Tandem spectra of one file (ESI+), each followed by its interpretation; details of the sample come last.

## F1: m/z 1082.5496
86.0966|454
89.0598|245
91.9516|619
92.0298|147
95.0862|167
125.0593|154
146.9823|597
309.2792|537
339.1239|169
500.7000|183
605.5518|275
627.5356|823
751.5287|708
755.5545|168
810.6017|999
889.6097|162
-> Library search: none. No formula scored well. Fragments with one fitting formula: 95.0862 C7H11+, 89.0598 C4H9O2+, 86.0966 C5H12N+. Possible markers: 89.0598 (polyethylene glycol unit), 86.0966 (leucine or isoleucine immonium). RT 13.2 min. CE 27.5.

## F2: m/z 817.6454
64.9737|17
67.9896|17
86.0968|28
91.9533|70
166.9715|20
184.0740|999 "C5H15NO4P+"
185.0775|213
186.0787|120
309.2794|30
404.4898|23
750.0479|26
759.9335|20
-> Best ion formula, uncertain: C45H90N2O8P+. RT 12.9 min. CE 27.5.

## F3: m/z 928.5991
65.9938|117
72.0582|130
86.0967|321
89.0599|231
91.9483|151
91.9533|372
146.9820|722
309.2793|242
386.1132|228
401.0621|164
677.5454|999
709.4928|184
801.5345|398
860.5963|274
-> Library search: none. No formula scored well. Fragments with one fitting formula: 89.0599 C4H9O2+, 86.0967 C5H12N+. Possible markers: 89.0599 (polyethylene glycol unit), 86.0967 (leucine or isoleucine immonium). RT 12.4 min. CE 27.5.

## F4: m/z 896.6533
76.9024|313
86.0966|781 "C5H12N+"
89.0600|372
91.9533|858
102.8869|360
146.9826|999 "C2H5NaO4P+"
435.0629|353
435.1238|351
713.5817|943
-> Likely formula C52H92NO7P ([M+Na]+, ion C52H92NNaO7P+). Class: Glycerophospholipids. A better scan would help confirm this. Confidence 0.84. RT 14.0 min. CE 27.5.

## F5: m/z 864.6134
71.0859|167 "C5H11+"
85.1014|136 "C6H13+"
91.9494|283
102.0554|348 "C4H8NO2+"
105.9408|95
116.8461|86
184.0740|999 "C5H15NO4P+"
309.2809|107 "C20H37O2+"
331.2600|98
390.4417|91
452.2299|95
611.8676|94
-> Best ion formula, uncertain: C49H87NO9P+. RT 13.7 min. CE 27.5.

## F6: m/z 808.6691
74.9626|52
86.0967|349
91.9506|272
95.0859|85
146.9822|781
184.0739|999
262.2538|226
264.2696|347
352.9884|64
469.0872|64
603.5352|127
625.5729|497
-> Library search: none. No formula scored well. Fragments with one fitting formula: 95.0859 C7H11+, 86.0967 C5H12N+. The spectrum may be mixed. RT 13.6 min. CE 27.5.

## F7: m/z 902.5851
86.0967|367 "C5H12N+"
89.0597|113
91.9518|691
103.0349|82
115.9283|78
146.9823|535 "C2H5NaO4P+"
195.9354|77
225.7885|95
293.1560|82 "C20H21O2+"
629.5477|171
651.5361|999
775.5190|353
834.5885|173
-> Best ion formula, uncertain: C49H86NNaO10P+. Another ion of the same compound would help confirm this. Confidence 0.72. RT 12.5 min. CE 27.5.

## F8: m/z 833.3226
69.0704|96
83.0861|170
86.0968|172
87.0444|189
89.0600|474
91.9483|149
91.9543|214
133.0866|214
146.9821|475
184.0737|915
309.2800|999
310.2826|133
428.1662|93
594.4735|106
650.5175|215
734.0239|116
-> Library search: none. No formula scored well. Fragments with one fitting formula: 89.0600 C4H9O2+, 87.0444 C4H7O2+, 86.0968 C5H12N+, 83.0861 C6H11+, 69.0704 C5H9+. Possible markers: 89.0600 (polyethylene glycol unit). The spectrum may be mixed. RT 12.6 min. CE 27.5.

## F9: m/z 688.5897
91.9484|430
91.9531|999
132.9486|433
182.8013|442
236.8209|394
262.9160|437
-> Likely inorganic or metal-containing ion. Confidence 0.65. RT 14.1 min. CE 27.5.

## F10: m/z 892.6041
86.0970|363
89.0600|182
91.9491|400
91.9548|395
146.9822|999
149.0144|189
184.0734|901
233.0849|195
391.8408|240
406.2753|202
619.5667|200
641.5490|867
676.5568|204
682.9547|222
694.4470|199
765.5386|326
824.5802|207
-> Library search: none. No formula scored well. Fragments with one fitting formula: 89.0600 C4H9O2+, 86.0970 C5H12N+. Possible markers: 89.0600 (polyethylene glycol unit). RT 14.2 min. CE 27.5.

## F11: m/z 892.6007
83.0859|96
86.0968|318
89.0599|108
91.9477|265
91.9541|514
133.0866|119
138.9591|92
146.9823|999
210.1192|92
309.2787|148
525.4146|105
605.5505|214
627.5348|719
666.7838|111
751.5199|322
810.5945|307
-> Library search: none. No formula scored well. Fragments with one fitting formula: 89.0599 C4H9O2+, 86.0968 C5H12N+, 83.0859 C6H11+. Possible markers: 86.0968 (leucine or isoleucine immonium). RT 13.0 min. CE 27.5.

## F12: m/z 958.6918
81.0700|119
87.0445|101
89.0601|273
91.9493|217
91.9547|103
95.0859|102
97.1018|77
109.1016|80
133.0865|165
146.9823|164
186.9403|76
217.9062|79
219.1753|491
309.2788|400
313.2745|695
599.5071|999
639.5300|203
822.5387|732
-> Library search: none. No formula scored well. Fragments with one fitting formula: 109.1016 C8H13+, 97.1018 C7H13+, 95.0859 C7H11+, 89.0601 C4H9O2+, 87.0445 C4H7O2+, 81.0700 C6H9+. Possible markers: 89.0601 (polyethylene glycol unit). RT 12.3 min. CE 27.5.

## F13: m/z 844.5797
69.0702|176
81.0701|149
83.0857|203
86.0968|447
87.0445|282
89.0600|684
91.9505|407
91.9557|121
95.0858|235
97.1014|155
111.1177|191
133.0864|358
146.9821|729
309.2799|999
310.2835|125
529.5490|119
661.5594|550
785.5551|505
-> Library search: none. No formula scored well. Fragments with one fitting formula: 111.1177 C8H15+, 97.1014 C7H13+, 95.0858 C7H11+, 89.0600 C4H9O2+, 87.0445 C4H7O2+, 86.0968 C5H12N+, 83.0857 C6H11+, 81.0701 C6H9+, 69.0702 C5H9+. Possible markers: 89.0600 (polyethylene glycol unit), 86.0968 (leucine or isoleucine immonium). The spectrum may be mixed. RT 12.3 min. CE 27.5.

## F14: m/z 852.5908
65.8851|80
86.0966|100 "C5H12N+"
91.9499|313
91.9551|99
101.9868|100
115.9471|101
120.9669|133
164.0092|160
184.0740|999
214.0864|101
302.9052|103
452.9694|112
669.6006|182
-> Tentatively the lipid PC 38:2 (C46H88NO8P, [M+K]+). Another ion of the same compound would help confirm this. Confidence 0.54. RT 14.0 min. CE 27.5.

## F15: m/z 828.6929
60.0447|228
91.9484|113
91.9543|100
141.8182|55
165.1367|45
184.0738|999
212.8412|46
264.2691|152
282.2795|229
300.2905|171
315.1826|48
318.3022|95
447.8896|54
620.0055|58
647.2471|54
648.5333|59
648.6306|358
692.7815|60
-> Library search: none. No formula scored well. Neutral losses: C6H12O6 to 648.6306. Fragments with one fitting formula: 60.0447 C2H6NO+. RT 14.3 min. CE 27.5.

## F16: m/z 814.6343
86.0967|39
124.9999|13
184.0741|999 "C5H15NO4P+"
-> Likely the lipid PC 38:2 (C46H88NO8P, [M+H]+). Confidence 0.85. RT 13.7 min. CE 27.5.

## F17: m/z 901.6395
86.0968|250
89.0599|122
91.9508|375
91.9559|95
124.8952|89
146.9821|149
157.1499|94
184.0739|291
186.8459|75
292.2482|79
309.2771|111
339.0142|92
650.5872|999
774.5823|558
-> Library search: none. No formula scored well. Fragments with one fitting formula: 89.0599 C4H9O2+, 86.0968 C5H12N+. RT 13.3 min. CE 27.5.

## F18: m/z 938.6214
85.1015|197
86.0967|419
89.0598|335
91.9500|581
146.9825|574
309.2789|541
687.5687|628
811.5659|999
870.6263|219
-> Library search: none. No formula scored well. Fragments with one fitting formula: 89.0598 C4H9O2+, 86.0967 C5H12N+, 85.1015 C6H13+. Possible markers: 89.0598 (polyethylene glycol unit), 86.0967 (leucine or isoleucine immonium). RT 14.3 min. CE 27.5.

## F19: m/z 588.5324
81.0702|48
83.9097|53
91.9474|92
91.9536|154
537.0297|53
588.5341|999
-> Likely inorganic or metal-containing ion. Confidence 0.65. RT 12.7 min. CE 27.5.

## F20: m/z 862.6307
76.8982|13
86.0965|68 "C5H12N+"
89.0602|19
91.9483|33
91.9543|28
146.9825|26
184.0740|999 "C5H15NO4P+"
210.8551|15
247.7389|14
309.2811|21
317.1285|14
498.1055|16
-> Likely formula C50H88NO8P ([M+H]+, ion C50H89NO8P+). Confidence 0.90. RT 12.9 min. CE 27.5.

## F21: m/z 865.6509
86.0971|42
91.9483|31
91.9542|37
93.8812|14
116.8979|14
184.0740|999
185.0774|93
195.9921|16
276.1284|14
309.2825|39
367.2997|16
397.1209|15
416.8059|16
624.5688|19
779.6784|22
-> Likely the lipid PC 42:5 (C50H90NO8P, [M+H]+). The selected precursor is its M+1 isotope peak. Confidence 0.90. RT 12.6 min. CE 27.5.

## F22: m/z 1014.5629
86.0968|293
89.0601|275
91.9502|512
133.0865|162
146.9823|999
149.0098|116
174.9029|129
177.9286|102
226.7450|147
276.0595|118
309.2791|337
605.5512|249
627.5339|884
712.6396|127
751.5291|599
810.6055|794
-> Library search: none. No formula scored well. Fragments with one fitting formula: 89.0601 C4H9O2+, 86.0968 C5H12N+. Possible markers: 89.0601 (polyethylene glycol unit), 86.0968 (leucine or isoleucine immonium). RT 13.1 min. CE 27.5.

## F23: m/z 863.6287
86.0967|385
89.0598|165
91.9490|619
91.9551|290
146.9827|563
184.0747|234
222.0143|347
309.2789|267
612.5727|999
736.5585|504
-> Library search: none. No formula scored well. Fragments with one fitting formula: 89.0598 C4H9O2+, 86.0967 C5H12N+. Possible markers: 89.0598 (polyethylene glycol unit). RT 14.2 min. CE 27.5.

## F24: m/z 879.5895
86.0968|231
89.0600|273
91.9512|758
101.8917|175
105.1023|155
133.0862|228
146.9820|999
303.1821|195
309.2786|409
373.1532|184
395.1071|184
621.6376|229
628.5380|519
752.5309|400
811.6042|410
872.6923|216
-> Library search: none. No formula scored well. Fragments with one fitting formula: 105.1023 C4H13N2O+, 89.0600 C4H9O2+, 86.0968 C5H12N+. Possible markers: 89.0600 (polyethylene glycol unit), 86.0968 (leucine or isoleucine immonium). RT 12.7 min. CE 27.5.

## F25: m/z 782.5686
71.0859|21
86.0968|304 "C5H12N+"
87.1002|18
91.9484|64
91.9548|33
97.1017|18
120.8335|19
125.0009|20
146.9823|334
184.0740|999 "C5H15NO4P+"
264.2704|31
516.2621|18
559.5613|24
577.5126|19
598.5539|92
599.5618|705 "C37H75O5+"
722.5473|19
723.5541|243
-> Best ion formula, uncertain: C44H81NO8P+. Class: Glycerophospholipids. Confidence 0.57. The spectrum may be mixed. RT 12.7 min. CE 27.5.

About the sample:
Species: Mus musculus
MS platform: Thermo Q Exactive Orbitrap
Medium: control diet
Material: blood plasma
Treatment: vehicle
Run details: chromatography: Reversed phase; Thermo Acclaim C30 (150 x 2.1mm,3um); sample source: Plasma; diet: ctrl
Study: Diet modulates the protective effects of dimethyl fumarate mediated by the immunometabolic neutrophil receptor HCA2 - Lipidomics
